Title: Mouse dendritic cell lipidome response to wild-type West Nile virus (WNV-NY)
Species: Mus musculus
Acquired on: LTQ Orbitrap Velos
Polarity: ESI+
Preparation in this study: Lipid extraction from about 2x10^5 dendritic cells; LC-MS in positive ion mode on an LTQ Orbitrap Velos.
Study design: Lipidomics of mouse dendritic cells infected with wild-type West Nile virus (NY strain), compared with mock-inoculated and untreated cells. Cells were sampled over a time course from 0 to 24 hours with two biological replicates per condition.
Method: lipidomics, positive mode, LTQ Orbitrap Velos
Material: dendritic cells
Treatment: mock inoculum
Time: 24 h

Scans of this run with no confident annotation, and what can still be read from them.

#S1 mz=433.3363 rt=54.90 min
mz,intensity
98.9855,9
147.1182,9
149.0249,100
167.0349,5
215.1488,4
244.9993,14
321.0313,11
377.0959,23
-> Low-mass fragments fit 147.1182 C11H15+. Ranked ion formulas (unconfirmed): C27H45O4+ (35% of fragment height).

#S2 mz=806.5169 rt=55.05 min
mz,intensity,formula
184.0013,4,
241.1367,8,C15H17N2O+
370.1798,52,
371.1375,5,
535.6039,3,
588.3706,100,C35H51NNaO5+
589.3566,13,
-> Ion C48H69N3NaO6+, likely [M+Na]+ of C48H69N3O6; structure open. Likely class: Benzene and substituted derivatives. A better scan would help confirm this. (p = 0.75).
Structure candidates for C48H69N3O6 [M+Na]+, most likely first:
- Irganox 3114, CC(C)(C)c1cc(Cn2c(=O)n(Cc3cc(C(C)(C)C)c(O)c(C(C)(C)C)c3)c(=O)n(Cc3cc(C(C)(C)C)c(O)c(C(C)(C)C)c3)c2=O)cc(C(C)(C)C)c1O, p=0.30
- not listed, p=0.70

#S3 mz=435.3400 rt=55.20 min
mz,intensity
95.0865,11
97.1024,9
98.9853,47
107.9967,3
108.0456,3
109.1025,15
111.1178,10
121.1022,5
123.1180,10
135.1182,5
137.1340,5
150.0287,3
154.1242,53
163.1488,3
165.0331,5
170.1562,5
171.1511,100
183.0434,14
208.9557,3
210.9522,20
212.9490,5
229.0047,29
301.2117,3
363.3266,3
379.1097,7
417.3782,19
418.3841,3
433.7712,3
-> Low-mass fragments fit 170.1562 C10H20NO+, 123.1180 C9H15+, 121.1022 C9H13+, 111.1178 C8H15+, 109.1025 C8H13+, 97.1024 C7H13+, 95.0865 C7H11+.

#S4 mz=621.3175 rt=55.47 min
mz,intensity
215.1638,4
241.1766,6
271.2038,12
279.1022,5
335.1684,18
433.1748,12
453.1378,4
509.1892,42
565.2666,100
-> Ion formula C33H51O7P2+; adduct and structure open. A better scan would help confirm this.

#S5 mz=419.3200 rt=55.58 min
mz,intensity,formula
95.0866,13,C7H11+
97.1019,6,C7H13+
107.0866,4,C8H11+
109.1022,16,C8H13+
111.1183,5,C8H15+
117.0112,26,
118.0144,9,
121.1025,8,C9H13+
123.1181,9,C9H15+
128.1448,7,
133.1026,3,
135.1182,6,C10H15+
137.1337,4,C10H17+
147.0222,5,
147.1183,4,C11H15+
149.0249,100,C8H5O3+
149.1340,4,C11H17+
151.1492,3,
161.1344,3,
163.1491,4,
165.0336,4,
167.0369,5,C8H7O4+
183.0336,4,
203.1787,3,
229.0045,5,
231.0069,5,
263.0500,3,
276.9100,4,
363.1048,11,
374.2479,3,
401.3848,11,
-> Best ion formula, uncertain: C26H43O4+. (p = 0.89)

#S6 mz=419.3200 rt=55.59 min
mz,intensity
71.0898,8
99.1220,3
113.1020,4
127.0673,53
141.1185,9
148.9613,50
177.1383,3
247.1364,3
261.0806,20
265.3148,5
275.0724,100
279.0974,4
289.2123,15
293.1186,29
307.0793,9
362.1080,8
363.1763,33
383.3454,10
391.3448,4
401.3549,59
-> Best ion formula, uncertain: C26H43O4+. A better scan would help confirm this. Some main peaks are unassigned, so the spectrum may be mixed.

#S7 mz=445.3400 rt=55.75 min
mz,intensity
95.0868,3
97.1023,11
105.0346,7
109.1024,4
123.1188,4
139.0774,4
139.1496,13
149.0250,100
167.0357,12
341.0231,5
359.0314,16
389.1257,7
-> Low-mass fragments fit 139.1496 C10H19+, 97.1023 C7H13+.

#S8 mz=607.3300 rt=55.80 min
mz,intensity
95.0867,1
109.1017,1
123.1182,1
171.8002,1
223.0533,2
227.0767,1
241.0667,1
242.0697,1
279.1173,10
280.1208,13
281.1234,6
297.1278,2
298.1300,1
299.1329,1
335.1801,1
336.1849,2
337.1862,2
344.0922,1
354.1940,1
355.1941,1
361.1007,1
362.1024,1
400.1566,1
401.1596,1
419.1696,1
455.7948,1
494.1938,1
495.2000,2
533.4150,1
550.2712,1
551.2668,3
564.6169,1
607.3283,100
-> Neutral losses: C4H8 to 551.2668. Low-mass fragments fit 95.0867 C7H11+.

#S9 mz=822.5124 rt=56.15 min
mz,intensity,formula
164.0085,6,C4H3N3NaO3+
184.0754,3,C10H11NNaO+
219.1767,12,C15H23O+
241.1591,2,C15H22NaO+
245.1539,2,C14H22NaO2+
270.1861,1,C16H25NNaO+
282.1495,2,
325.1556,5,C17H22N2NaO3+
327.1712,1,
330.1090,1,
368.1623,20,C18H23N3NaO4+
370.1780,2,C18H25N3NaO4+
382.1780,4,C19H25N3NaO4+
386.1729,14,C18H25N3NaO5+
548.2775,1,C29H39N3NaO6+
586.3314,30,C33H45N3NaO5+
588.3463,2,C33H47N3NaO5+
601.3547,4,C36H50NaO6+
604.3423,13,
765.4407,2,
766.4492,6,C44H61N3NaO7+ (C4H8 lost)
822.5123,100,precursor
-> Ion C48H69N3NaO7+, likely [M+Na]+ of C48H69N3O7; structure open. (p = 0.89).
Structure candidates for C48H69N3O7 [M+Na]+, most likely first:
- CC(C)(C)c1cc(Cn2c(=O)n(Cc3cc(C(C)(C)C)c(O)c(C(C)(C)C)c3)c(=O)n(Cc3cc(C(C)(C)C)c(O)c(C(C)(C)CO)c3)c2=O)cc(C(C)(C)C)c1O (in silico), p=0.07
- CC(C)(C)c1cc(Cn2c(=O)n(Cc3cc(C(C)(C)C)c(O)c(C(C)(C)C)c3)c(=O)n(C(O)c3cc(C(C)(C)C)c(O)c(C(C)(C)C)c3)c2=O)cc(C(C)(C)C)c1O (in silico), p=0.04
- CC(C)(C)c1cc(Cn2c(=O)n(Cc3cc(C(C)(C)C)c(O)c(C(C)(C)C)c3)c(=O)n(Cc3cc(C(C)(C)C)c(O)c(C(C)(C)C)c3O)c2=O)cc(C(C)(C)C)c1O (in silico), p=0.04
- not listed, p=0.85

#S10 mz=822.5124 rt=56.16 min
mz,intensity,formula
270.1877,3,
325.1893,7,
368.1555,27,C21H22NO5+
382.1770,9,C19H25N3NaO4+
386.1819,17,
548.3392,4,
551.5908,3,
586.3843,100,C38H49N3NaO+
588.3423,5,
604.3875,49,C41H50NO3+
765.4971,6,
766.5117,38,C47H69NNaO6+ (CN2O lost)
-> Ion C48H69N3NaO7+, likely [M+Na]+ of C48H69N3O7; structure open. A better scan would help confirm this. (p = 0.83).
Structure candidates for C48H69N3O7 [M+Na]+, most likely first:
- CC(C)(C)c1cc(Cn2c(=O)n(Cc3cc(C(C)(C)C)c(O)c(C(C)(C)C)c3)c(=O)n(Cc3cc(C(C)(C)C)c(O)c(C(C)(C)CO)c3)c2=O)cc(C(C)(C)C)c1O (in silico), p=0.05
- CC(C)(C)c1cc(Cn2c(=O)n(Cc3cc(C(C)(C)C)c(O)c(C(C)(C)C)c3)c(=O)n(C(O)c3cc(C(C)(C)C)c(O)c(C(C)(C)C)c3)c2=O)cc(C(C)(C)C)c1O (in silico), p=0.03
- CC(C)(C)c1cc(Cn2c(=O)n(Cc3cc(C(C)(C)C)c(O)c(C(C)(C)C)c3)c(=O)n(Cc3cc(C(C)(C)C)c(O)c(C(C)(C)C)c3O)c2=O)cc(C(C)(C)C)c1O (in silico), p=0.03
- not listed, p=0.89

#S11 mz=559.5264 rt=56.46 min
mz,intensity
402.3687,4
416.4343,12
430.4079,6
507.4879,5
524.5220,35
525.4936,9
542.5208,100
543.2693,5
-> Likely inorganic or metal-containing ion. (p = 0.80)

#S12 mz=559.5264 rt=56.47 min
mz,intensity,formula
278.2251,3,
402.3946,4,
416.4148,11,
430.4420,5,
507.5000,5,
524.5250,34,
525.4825,9,C35H61N2O+ (CH6O lost)
542.4983,100,C36H64NO2+ (NH3 lost)
543.2740,5,
-> Best ion formula, uncertain: C36H67N2O2+. A better scan would help confirm this. (p = 0.80)

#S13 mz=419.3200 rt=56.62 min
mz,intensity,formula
95.0866,17,C7H11+
97.1023,9,C7H13+
107.0874,4,
109.1026,10,C8H13+
111.1186,5,C8H15+
117.0112,34,
118.0147,11,
118.1555,3,
119.0159,5,
123.1181,9,C9H15+
133.1026,5,C10H13+
135.1186,9,C10H15+
137.1329,4,
147.0219,7,
147.1181,8,C11H15+
149.0249,100,C8H5O3+
151.1488,4,
153.0561,5,C8H9O3+
156.1764,14,
157.1796,4,
158.1900,4,
166.0331,3,
231.0106,8,
246.0275,3,
265.7617,3,
335.3350,4,C23H43O+ (C3O3 lost)
348.9408,3,
363.1025,7,
369.3514,4,
401.3825,11,
-> Best ion formula, uncertain: C26H43O4+. Likely class: Benzene and substituted derivatives. (p = 0.68)

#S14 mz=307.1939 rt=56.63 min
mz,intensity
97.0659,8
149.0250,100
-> Ranked ion formulas (unconfirmed): C18H27O4+ (80% of fragment height). If right, neutral C18H26O4, [M+H]+. If C18H27O4+: main product ions: 149.0250 C8H5O3+, 97.0659 C6H9O+.

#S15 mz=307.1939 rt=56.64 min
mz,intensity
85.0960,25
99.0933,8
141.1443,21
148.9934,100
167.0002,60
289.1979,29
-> Best ion formula, uncertain: C18H27O4+. A better scan would help confirm this. Some main peaks are unassigned, so the spectrum may be mixed.

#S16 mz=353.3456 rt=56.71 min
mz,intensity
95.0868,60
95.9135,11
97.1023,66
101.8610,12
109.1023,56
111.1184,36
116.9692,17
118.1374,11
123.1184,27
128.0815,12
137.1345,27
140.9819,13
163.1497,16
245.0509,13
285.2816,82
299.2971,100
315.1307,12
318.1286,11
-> Ranked ion formulas (unconfirmed): C23H45O2+ (67% of fragment height). If right, neutral C23H44O2, [M+H]+. If C23H45O2+: peaks explained: 299.2971 C19H39O2+, 285.2816 C18H37O2+, 163.1497 C12H19+, 137.1345 C10H17+, 123.1184 C9H15+, 111.1184 C8H15+, 109.1023 C8H13+, 97.1023 C7H13+, 95.0868 C7H11+.
